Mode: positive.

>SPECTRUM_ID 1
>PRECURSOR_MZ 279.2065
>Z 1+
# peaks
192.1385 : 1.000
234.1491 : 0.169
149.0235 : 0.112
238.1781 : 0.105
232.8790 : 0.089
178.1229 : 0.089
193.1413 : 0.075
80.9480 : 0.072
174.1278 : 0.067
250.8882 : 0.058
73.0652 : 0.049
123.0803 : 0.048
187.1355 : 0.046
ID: Best ion formula, uncertain: C16H27N2O2+. RT 170 s.
Annotated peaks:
  73.0652 C4H9O+
  123.0803 C8H11O+ (C8H16N2O lost)
  174.1278 C12H16N+ (C4H11NO2 lost)
  178.1229 C11H16NO+ (C5H11NO lost)
  192.1385 C12H18NO+ (C4H9NO lost)
  234.1491 C14H20NO2+ (C2H7N lost)

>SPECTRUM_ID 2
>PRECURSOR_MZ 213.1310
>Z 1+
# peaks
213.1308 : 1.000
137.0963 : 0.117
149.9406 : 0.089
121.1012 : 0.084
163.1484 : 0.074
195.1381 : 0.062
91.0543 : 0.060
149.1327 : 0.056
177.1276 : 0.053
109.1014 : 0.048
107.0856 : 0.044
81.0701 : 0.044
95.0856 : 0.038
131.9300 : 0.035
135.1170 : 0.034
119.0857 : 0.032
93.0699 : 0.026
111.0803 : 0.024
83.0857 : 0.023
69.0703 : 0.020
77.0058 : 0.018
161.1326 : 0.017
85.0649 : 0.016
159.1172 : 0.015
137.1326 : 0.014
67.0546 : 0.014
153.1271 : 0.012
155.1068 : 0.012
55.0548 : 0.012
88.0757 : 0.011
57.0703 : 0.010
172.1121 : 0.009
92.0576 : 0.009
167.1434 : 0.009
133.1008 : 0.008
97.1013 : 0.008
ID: Best ion formula, uncertain: C12H21OS+. The call may need more than this one scan. RT 172 s.
Annotated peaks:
  55.0548 C4H7+ (C8H14OS lost)
  57.0703 C4H9+ (C8H12OS lost)
  67.0546 C5H7+ (C7H14OS lost)
  69.0703 C5H9+ (C7H12OS lost)
  77.0058 C2H5OS+ (C10H16 lost)
  81.0701 C6H9+ (C6H12OS lost)
  83.0857 C6H11+ (C6H10OS lost)
  85.0649 C5H9O+ (C7H12S lost)
  91.0543 C7H7+ (C5H14OS lost)
  93.0699 C7H9+ (C5H12OS lost)
  95.0856 C7H11+ (C5H10OS lost)
  97.1013 C7H13+ (C5H8OS lost)
  107.0856 C8H11+ (C4H10OS lost)
  109.1014 C8H13+ (C4H8OS lost)
  111.0803 C7H11O+ (C5H10S lost)
  119.0857 C9H11+ (C3H10OS lost)
  121.1012 C9H13+ (C3H8OS lost)
  133.1008 C10H13+ (C2H8OS lost)
  135.1170 C10H15+ (C2H6OS lost)
  137.0963 C9H13O+ (C3H8S lost)
  137.1326 C10H17+ (C2H4OS lost)
  149.1327 C11H17+ (CH4OS lost)
  153.1271 C10H17O+ (C2H4S lost)
  159.1172 C12H15+ (H6OS lost)
  161.1326 C12H17+ (H4OS lost)
  163.1484 C12H19+ (H2OS lost)
  167.1434 C11H19O+ (CH2S lost)
  177.1276 C12H17O+ (H4S lost)
  213.1308 C12H21OS+ (precursor)

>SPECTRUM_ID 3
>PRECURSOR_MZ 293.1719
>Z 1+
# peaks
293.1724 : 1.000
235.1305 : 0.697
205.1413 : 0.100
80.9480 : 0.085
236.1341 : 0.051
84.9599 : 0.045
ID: No confident match or formula. RT 173 s.

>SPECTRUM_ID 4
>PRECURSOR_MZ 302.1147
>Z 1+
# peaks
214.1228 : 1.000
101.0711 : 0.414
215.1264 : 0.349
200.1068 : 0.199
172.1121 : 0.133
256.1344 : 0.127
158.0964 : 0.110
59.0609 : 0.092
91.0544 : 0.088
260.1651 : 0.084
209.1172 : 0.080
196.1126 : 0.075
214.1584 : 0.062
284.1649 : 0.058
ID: Small ions: 172.1121 C12H14N+, 158.0964 C11H12N+, 101.0711 C4H9N2O+, 91.0544 C7H7+, 59.0609 C2H7N2+. RT 177 s.

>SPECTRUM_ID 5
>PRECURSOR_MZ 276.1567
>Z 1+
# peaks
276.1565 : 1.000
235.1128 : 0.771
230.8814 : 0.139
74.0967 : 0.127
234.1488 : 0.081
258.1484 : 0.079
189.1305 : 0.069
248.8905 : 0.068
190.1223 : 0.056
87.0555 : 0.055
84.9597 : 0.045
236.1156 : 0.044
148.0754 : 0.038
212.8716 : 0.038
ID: Composition C14H23NNaO3+; not identified further. Another ion of the same compound would help confirm this. RT 178 s.

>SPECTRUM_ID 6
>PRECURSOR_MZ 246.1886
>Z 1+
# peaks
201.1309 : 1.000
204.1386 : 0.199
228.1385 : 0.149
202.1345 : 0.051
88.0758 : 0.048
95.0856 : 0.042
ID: Precursor loses C2H7N to 201.1309. Tentative formulas, best first: C13H28NOS+ (49% of fragment height). RT 178 s.

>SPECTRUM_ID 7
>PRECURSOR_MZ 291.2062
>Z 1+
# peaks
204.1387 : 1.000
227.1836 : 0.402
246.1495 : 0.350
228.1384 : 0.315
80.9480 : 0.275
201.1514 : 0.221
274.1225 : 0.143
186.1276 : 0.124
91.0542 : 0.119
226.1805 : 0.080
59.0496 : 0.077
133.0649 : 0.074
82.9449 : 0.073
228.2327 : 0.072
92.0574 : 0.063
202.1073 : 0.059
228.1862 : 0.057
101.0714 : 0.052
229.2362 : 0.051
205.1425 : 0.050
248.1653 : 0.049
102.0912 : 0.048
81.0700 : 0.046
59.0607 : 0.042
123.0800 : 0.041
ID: Best ion formula, uncertain: C17H27N2O2+. RT 182 s.
Annotated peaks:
  59.0496 C3H7O+
  59.0607 C2H7N2+
  81.0700 C6H9+
  91.0542 C7H7+
  101.0714 C4H9N2O+ (C13H18O lost)
  102.0912 C5H12NO+ (C12H15NO lost)
  123.0800 C8H11O+ (C9H16N2O lost)
  133.0649 C9H9O+ (C8H18N2O lost)
  186.1276 C13H16N+ (C4H11NO2 lost)
  201.1514 C14H19N+•
  204.1387 C13H18NO+ (C4H9NO lost)
  226.1805 C13H24NO2+ (C4H3N lost)
  228.1384 C15H18NO+ (C2H9NO lost)
  246.1495 C15H20NO2+ (C2H7N lost)
  248.1653 C15H22NO2+ (C2H5N lost)

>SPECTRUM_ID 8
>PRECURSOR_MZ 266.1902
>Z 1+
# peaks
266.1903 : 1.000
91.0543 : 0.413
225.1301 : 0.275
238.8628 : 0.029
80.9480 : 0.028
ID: Best ion formula, uncertain: C19H24N+. RT 186 s.
Annotated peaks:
  91.0543 C7H7+ (C12H17N lost)
  266.1903 C19H24N+ (precursor)

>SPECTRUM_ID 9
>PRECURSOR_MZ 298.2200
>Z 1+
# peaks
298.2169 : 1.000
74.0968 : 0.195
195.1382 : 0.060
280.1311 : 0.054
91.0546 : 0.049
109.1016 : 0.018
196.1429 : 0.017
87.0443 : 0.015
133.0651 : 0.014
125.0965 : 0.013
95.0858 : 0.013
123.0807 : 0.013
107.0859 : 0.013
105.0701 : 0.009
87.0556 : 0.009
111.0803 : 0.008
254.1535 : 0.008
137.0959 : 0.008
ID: Small ions: 125.0965 C8H13O+, 123.0807 C8H11O+, 109.1016 C8H13+, 107.0859 C8H11+, 95.0858 C7H11+, 91.0546 C7H7+, 87.0443 C4H7O2+, 74.0968 C4H12N+. Possible markers: 91.0546 (benzyl or tropylium). RT 187 s.

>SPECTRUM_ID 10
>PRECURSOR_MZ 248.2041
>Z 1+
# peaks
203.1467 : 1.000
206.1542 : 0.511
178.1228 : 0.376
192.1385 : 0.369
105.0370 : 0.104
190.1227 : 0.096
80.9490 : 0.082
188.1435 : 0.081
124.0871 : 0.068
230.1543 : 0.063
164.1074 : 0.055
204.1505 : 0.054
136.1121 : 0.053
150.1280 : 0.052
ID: Precursor loses C2H7N to 203.1467. RT 192 s.

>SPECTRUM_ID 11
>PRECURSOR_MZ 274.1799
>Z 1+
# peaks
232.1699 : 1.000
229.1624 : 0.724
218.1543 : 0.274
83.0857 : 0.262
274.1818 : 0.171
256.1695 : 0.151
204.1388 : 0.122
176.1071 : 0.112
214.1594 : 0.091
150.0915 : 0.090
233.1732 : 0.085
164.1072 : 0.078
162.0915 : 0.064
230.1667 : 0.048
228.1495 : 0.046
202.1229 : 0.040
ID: C17H24NO2+; most likely C17H23NO2 as [M+H]+. No structure assigned. RT 205 s.
Annotated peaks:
  83.0857 C6H11+ (C11H13NO2 lost)
  150.0915 C9H12NO+ (C8H12O lost)
  162.0915 C10H12NO+ (C7H12O lost)
  164.1072 C10H14NO+ (C7H10O lost)
  176.1071 C11H14NO+ (C6H10O lost)
  202.1229 C13H16NO+ (C4H8O lost)
  204.1388 C13H18NO+ (C4H6O lost)
  214.1594 C15H20N+ (C2H4O2 lost)
  218.1543 C14H20NO+ (C3H4O lost)
  232.1699 C15H22NO+ (C2H2O lost)
  256.1695 C17H22NO+ (H2O lost)
  274.1818 C17H24NO2+ (precursor)

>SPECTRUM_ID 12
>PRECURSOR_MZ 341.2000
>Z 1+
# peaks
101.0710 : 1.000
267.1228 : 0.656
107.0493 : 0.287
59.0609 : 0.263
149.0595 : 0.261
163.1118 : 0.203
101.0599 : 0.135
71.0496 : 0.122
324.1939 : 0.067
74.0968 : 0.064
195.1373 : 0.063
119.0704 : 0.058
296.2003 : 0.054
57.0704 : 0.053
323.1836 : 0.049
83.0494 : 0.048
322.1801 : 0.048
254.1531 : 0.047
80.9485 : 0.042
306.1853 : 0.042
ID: Small ions: 119.0704 C5H11O3+, 107.0493 C7H7O+, 101.0710 C4H9N2O+, 101.0599 C5H9O2+, 74.0968 C4H12N+, 71.0496 C4H7O+, 59.0609 C2H7N2+, 57.0704 C4H9+. RT 222 s.

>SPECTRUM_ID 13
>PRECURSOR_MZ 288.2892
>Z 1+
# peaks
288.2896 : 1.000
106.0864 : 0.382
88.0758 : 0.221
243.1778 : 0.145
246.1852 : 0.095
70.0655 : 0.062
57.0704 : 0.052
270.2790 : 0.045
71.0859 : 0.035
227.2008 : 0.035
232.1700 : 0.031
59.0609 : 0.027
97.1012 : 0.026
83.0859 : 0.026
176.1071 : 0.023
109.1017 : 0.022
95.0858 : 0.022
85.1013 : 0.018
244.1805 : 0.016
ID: Composition C17H38NO2+; not identified further. RT 233 s.
Annotated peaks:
  57.0704 C4H9+
  70.0655 C4H8N+
  71.0859 C5H11+
  83.0859 C6H11+
  85.1013 C6H13+
  88.0758 C4H10NO+
  95.0858 C7H11+ (C10H27NO2 lost)
  97.1012 C7H13+ (C10H25NO2 lost)
  106.0864 C4H12NO2+ (C13H26 lost)
  109.1017 C8H13+ (C9H25NO2 lost)
  270.2790 C17H36NO+ (H2O lost)
  288.2896 C17H38NO2+ (precursor)
Candidates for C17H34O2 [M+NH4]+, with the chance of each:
  Methyl hexadecanoate, CCCCCCCCCCCCCCCC(=O)OC 0.24
  FA 17:0, CCCCCCCCCCCCCCCCC(=O)O 0.11
  something else 0.65

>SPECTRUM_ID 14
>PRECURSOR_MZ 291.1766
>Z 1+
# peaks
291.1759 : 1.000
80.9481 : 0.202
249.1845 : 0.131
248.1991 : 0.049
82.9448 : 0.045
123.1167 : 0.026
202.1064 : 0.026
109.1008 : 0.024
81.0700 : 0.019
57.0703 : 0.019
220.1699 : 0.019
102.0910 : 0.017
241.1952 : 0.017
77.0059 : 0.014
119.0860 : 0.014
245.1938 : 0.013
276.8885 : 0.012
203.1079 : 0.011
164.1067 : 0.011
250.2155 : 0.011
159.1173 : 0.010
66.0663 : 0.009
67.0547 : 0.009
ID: Small ions: 159.1173 C12H15+, 123.1167 C9H15+, 119.0860 C9H11+, 109.1008 C8H13+, 81.0700 C6H9+, 57.0703 C4H9+. RT 241 s.

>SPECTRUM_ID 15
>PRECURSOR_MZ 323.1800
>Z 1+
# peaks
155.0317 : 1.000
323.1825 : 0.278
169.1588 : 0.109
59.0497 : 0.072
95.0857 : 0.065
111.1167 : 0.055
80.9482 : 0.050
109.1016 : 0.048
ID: Small ions: 111.1167 C8H15+, 95.0857 C7H11+, 59.0497 C3H7O+. RT 242 s.

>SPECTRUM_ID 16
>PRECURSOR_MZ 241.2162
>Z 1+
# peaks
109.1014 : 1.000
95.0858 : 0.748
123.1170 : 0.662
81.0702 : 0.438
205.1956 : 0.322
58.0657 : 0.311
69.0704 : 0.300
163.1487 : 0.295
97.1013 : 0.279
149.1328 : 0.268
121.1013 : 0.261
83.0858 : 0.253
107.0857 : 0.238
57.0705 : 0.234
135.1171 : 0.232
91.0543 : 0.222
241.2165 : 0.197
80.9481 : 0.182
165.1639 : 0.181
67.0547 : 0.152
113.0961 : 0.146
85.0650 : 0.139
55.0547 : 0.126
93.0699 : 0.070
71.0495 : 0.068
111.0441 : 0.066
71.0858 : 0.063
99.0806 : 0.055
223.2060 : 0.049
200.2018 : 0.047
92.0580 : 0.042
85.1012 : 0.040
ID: C15H29O2+; most likely C15H28O2 as [M+H]+. No structure assigned. RT 254 s.
Annotated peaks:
  55.0547 C4H7+ (C11H22O2 lost)
  57.0705 C4H9+ (C11H20O2 lost)
  67.0547 C5H7+ (C10H22O2 lost)
  69.0704 C5H9+ (C10H20O2 lost)
  71.0495 C4H7O+ (C11H22O lost)
  71.0858 C5H11+ (C10H18O2 lost)
  81.0702 C6H9+ (C9H20O2 lost)
  83.0858 C6H11+ (C9H18O2 lost)
  85.0650 C5H9O+ (C10H20O lost)
  85.1012 C6H13+ (C9H16O2 lost)
  91.0543 C7H7+ (C8H22O2 lost)
  93.0699 C7H9+ (C8H20O2 lost)
  95.0858 C7H11+ (C8H18O2 lost)
  97.1013 C7H13+ (C8H16O2 lost)
  99.0806 C6H11O+ (C9H18O lost)
  107.0857 C8H11+ (C7H18O2 lost)
  109.1014 C8H13+ (C7H16O2 lost)
  113.0961 C7H13O+ (C8H16O lost)
  121.1013 C9H13+ (C6H16O2 lost)
  123.1170 C9H15+ (C6H14O2 lost)
  163.1487 C12H19+ (C3H10O2 lost)
  165.1639 C12H21+ (C3H8O2 lost)
  205.1956 C15H25+ (2 H2O lost)
  223.2060 C15H27O+ (H2O lost)
  241.2165 C15H29O2+ (precursor)

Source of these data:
Source given for the study: environmental samples
Mass spectrometer: Q Exactive
Preparation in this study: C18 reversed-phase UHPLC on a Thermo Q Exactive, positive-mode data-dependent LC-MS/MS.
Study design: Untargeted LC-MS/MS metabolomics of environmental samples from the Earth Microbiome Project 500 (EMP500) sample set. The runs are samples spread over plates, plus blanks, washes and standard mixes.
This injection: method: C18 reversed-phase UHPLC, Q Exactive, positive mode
Dataset: EMP 500 Metabolomics
Accession: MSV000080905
